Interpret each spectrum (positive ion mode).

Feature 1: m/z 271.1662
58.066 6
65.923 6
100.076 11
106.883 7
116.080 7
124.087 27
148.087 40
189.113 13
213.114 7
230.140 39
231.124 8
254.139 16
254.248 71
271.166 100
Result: The ion is C14H19N6+. This ion alone may not settle the call. RT 13.9 min.
Peak formulas, by exact mass: 271.166 = C14H19N6+ precursor; 254.139 = C14H16N5+ loss of NH3; 230.140 = C12H16N5+ loss of C2H3N; 213.114 = C12H13N4+ loss of C2H6N2; 189.113 = C10H13N4+ loss of C4H6N2; 148.087 = C8H10N3+; 124.087 = C6H10N3+; 58.066 = C3H8N+

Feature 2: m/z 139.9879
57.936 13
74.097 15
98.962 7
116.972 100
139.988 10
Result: Reads as nickel adduct ion (NiC4H6N2+). RT 13.9 min.

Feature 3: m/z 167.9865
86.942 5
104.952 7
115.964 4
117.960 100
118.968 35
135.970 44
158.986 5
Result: Likely inorganic or metal-containing ion. RT 14.0 min.

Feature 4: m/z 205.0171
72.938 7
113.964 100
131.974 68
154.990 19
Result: Likely inorganic or metal-containing ion. RT 13.9 min.

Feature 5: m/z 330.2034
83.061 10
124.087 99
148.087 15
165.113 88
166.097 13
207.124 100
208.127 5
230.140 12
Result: Formula: undetermined. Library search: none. RT 13.9 min.

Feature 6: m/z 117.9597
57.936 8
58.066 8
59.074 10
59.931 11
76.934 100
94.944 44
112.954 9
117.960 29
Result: Likely inorganic or metal-containing ion. RT 14.0 min.

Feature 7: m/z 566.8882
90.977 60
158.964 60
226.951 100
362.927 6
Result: Likely inorganic or metal-containing ion. RT 13.9 min.

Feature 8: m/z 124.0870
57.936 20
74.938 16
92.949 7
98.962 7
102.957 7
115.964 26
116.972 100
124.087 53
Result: Likely inorganic or metal-containing ion. RT 14.0 min.

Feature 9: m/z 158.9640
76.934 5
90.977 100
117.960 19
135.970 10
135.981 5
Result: Likely inorganic or metal-containing ion. RT 13.9 min.

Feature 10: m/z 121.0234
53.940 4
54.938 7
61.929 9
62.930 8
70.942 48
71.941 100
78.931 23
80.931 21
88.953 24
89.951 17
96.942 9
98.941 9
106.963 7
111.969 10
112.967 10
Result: Likely inorganic or metal-containing ion. RT 14.0 min.

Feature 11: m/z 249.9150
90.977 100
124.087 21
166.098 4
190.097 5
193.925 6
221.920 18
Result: Likely inorganic or metal-containing ion. RT 13.8 min.

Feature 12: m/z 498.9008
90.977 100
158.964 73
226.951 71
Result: Reads as salt cluster ion (C7H3O10F6Na6+). RT 13.8 min.

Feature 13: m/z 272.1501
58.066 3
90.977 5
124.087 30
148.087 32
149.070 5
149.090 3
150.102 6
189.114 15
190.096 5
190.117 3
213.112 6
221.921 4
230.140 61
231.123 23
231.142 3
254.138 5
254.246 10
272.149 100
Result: Mass differences fit C2H2O to 230.140. Formula: undetermined. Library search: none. RT 13.9 min.

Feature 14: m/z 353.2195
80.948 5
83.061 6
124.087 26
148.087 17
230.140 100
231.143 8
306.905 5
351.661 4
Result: Formula: undetermined. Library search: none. RT 14.0 min.

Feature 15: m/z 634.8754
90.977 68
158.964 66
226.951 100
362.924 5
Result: Likely inorganic or metal-containing ion. RT 13.9 min.

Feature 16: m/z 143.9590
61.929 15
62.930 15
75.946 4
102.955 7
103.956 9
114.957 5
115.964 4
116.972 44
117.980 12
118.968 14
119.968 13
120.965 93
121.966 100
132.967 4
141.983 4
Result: Likely inorganic or metal-containing ion. RT 14.0 min.

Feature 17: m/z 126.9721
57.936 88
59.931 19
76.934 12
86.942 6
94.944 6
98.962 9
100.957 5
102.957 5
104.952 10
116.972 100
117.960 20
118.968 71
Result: Likely inorganic or metal-containing ion. RT 14.0 min.

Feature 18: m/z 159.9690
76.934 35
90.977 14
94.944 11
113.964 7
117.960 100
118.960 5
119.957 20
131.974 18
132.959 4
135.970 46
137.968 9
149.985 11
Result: Likely inorganic or metal-containing ion. RT 13.9 min.

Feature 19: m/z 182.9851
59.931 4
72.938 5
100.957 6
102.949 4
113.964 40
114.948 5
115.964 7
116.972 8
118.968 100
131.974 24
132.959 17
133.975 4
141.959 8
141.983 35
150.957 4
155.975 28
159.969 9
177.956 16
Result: Likely inorganic or metal-containing ion. RT 14.1 min.

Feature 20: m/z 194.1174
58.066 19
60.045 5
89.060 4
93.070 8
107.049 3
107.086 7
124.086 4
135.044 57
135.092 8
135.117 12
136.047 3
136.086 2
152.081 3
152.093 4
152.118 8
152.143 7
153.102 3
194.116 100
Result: C11H16NO2+; most likely C11H15NO2 as [M+H]+. No structure assigned. RT 13.8 min.
Ranked candidates for C11H15NO2 [M+H]+: Butyl 4-aminobenzoate, CCCCOC(=O)c1ccc(N)cc1 10%; 1,3-Benzodioxolylbutanamine, CCC(N)Cc1ccc2c(c1)OCO2 5%; something else 85%
Peak formulas, by exact mass: 194.116 = C11H16NO2+ precursor; 135.117 = C10H15+ loss of CHNO2; 135.044 = C8H7O2+ loss of C3H9N; 107.086 = C8H11+ loss of C3H5NO2; 107.049 = C7H7O+ loss of C4H9NO; 93.070 = C7H9+; 60.045 = C2H6NO+; 58.066 = C3H8N+

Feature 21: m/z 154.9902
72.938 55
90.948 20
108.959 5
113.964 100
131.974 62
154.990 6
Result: Likely inorganic or metal-containing ion. RT 13.9 min.

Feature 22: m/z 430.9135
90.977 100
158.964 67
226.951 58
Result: Reads as salt cluster ion (C6H6O12Na7+). RT 13.8 min.

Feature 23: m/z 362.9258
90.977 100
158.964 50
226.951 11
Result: Reads as salt cluster ion (C5H5O10Na6+). RT 13.8 min.

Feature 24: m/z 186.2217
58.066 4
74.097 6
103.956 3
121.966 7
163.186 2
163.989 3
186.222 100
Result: The ion is C12H28N+. RT 13.9 min.

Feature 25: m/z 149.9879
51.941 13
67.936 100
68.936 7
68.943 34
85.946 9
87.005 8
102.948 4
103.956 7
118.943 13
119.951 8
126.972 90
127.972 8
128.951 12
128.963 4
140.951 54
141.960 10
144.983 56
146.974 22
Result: Likely inorganic or metal-containing ion. RT 14.0 min.

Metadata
Species named by the depositors: Rattus norvegicus
Acquired on: Q Exactive
Study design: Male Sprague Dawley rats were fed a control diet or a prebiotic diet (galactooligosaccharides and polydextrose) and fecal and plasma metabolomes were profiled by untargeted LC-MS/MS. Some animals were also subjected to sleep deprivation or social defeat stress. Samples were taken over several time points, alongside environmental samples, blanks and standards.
Method: wash method
Dataset: ONR Primary - Stool and Plasma
